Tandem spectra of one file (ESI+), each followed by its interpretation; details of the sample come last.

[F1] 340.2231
70.0654/17 = C4H8N+
72.0810/7 = C4H10N+
84.0808/7 = C5H10N+
86.0966/19 = C5H12N+
98.0965/13 = C6H12N+
101.0598/7 = C5H9O2+
107.0492/7 = C7H7O+
110.0715/8 = C5H8N3+
123.0440/6 = C7H7O2+
124.0760/10 = C7H10NO+
129.1024/8 = C6H13N2O+
131.1183/9 = C6H15N2O+
136.0759/13 = C8H10NO+
196.1338/62 = C11H18NO2+
197.1376/14
223.1445/41 = C12H19N2O2+
227.1006/11
340.2232/100 = C17H30N3O4+ precursor
-> Best ion formula, uncertain: C17H30N3O4+. RT 2.1 min.

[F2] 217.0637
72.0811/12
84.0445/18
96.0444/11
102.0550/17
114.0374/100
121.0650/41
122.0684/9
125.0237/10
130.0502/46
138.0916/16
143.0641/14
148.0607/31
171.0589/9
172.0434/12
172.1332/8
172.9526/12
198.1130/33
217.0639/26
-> Neutral losses: CH3NO to 172.0434, C2H2O3 to 143.0641. Ranked ion formulas (unconfirmed): C8H13N2O3S+ 0.72. The first would be C8H12N2O3S as [M+H]+. If C8H13N2O3S+: assigned ions: 172.0434 C7H10NO2S+, 171.0589 C7H11N2OS+, 143.0641 C6H11N2S+, 138.0916 C8H12NO+, 130.0502 C5H8NO3+, 125.0237 C6H5O3+, 121.0650 C8H9O+, 114.0374 C5H8NS+, 102.0550 C4H8NO2+, 96.0444 C5H6NO+, 84.0445 C4H6NO+, 72.0811 C4H10N+. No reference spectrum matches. RT 0.7 min.

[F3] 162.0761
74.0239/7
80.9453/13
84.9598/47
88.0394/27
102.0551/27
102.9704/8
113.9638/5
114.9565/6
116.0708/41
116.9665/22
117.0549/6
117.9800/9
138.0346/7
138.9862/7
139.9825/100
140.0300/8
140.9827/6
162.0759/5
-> Composition C6H12NO4+; not identified further. May be an in-source fragment. Some main peaks are unassigned, so the spectrum may be mixed. RT 0.8 min.
